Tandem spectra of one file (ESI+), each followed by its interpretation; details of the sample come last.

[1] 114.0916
strong (>30%): 63.0398 65.0767 70.0658 [C4H8N+ loss of C2H4O] 88.0763 [C4H10NO+ loss of C2H2]
medium (5-30%): 62.9695
What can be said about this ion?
Ion C6H12NO+, likely [M+H]+ of C6H11NO; structure open. Elutes at 2 s. Energy setting: 35.
Structure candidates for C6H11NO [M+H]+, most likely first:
  2,4,5-trimethyl-2,5-dihydro-1,3-oxazole, CC1=NC(C)OC1C 0.14
  none of these 0.86

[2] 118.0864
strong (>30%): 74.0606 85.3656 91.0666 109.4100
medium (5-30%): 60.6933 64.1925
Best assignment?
Ion formula C5H12NO2+; adduct and structure open. Much of the strong signal is not assigned to this ion. Elutes at 2 s. Energy setting: 35.

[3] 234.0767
strong (>30%): 144.9930 [C3H6NaO3S+ loss of C4H11NO] 234.0767 [C7H17NNaO4S+ precursor]
medium (5-30%): 112.0736 [C4H11NNaO+]
weak (<5%): 145.0388 163.0030 [C3H8NaO4S+ loss of C4H9N] 173.0804 193.0947 217.1071
Best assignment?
Ion C7H17NNaO4S+, likely [M+Na]+ of C7H17NO4S; structure open. Elutes at 5 s. Energy setting: 35.
Structure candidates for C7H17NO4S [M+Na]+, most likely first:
  C[N+](C)(CCO)CCCS(=O)(=O)[O-] 0.32
  none of these 0.68

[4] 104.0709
strong (>30%): 86.0605 [C4H8NO+ loss of H2O] 104.0710 [C4H10NO2+ precursor]
medium (5-30%): 57.0345 [C3H5O+ loss of CH5NO] 58.0662 [C3H8N+ loss of CH2O2]
weak (<5%): 63.9222
What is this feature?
Tentatively 3-aminoisobutanoic acid, CC(CN)C(=O)O or a related isomer (C4H9NO2, [M+H]+). Elutes at 8 s. Energy setting: 35.
Structure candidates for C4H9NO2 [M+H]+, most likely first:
  3-aminoisobutanoic acid, CC(CN)C(=O)O 0.40
  none of these 0.60

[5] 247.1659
strong (>30%): 124.0871 [C6H10N3+]
medium (5-30%): 148.0867 [C8H10N3+ loss of C4H9N3]
weak (<5%): 165.1129 [C8H13N4+ loss of C4H6N2] 189.1135
What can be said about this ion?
Best ion formula, uncertain: C12H19N6+. Elutes at 8 s. Energy setting: 35.

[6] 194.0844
strong (>30%): 72.0815 [C4H10N+] 147.0804 194.0847 [C7H16NO3S+ precursor]
medium (5-30%): 123.0112 [C3H7O3S+ loss of C4H9N] 135.0443 148.1123
weak (<5%): 71.0736 141.0214 165.1022
Identity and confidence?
Best ion formula, uncertain: C7H16NO3S+. Elutes at 11 s. Energy setting: 35.

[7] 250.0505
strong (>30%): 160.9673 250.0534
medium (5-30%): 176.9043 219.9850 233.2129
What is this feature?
Reads as inorganic or metal-containing ion. Elutes at 11 s. Energy setting: 35.

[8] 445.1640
strong (>30%): 144.9930 234.0773
medium (5-30%): 112.0736 [C4H11NNaO+]
weak (<5%): 163.0028
What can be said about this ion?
Best ion formula, uncertain: C14H34N2NaO8S2+. Elutes at 14 s. Energy setting: 35.

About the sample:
Source: Mus musculus
MS platform: Thermo Q Exactive Orbitrap
Time: embryonic day 12
Genotype: Akita diabetic dam
Health: diabetic pregnancy (hyperglycemic)
Treatment: 13C-glucose infusion of dam for 3 hours
Material: fetal heart
Sample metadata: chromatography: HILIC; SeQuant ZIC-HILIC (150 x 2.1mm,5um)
Dataset: Atlas of fetal metabolism during mid-to-late gestation and diabetic pregnancy!
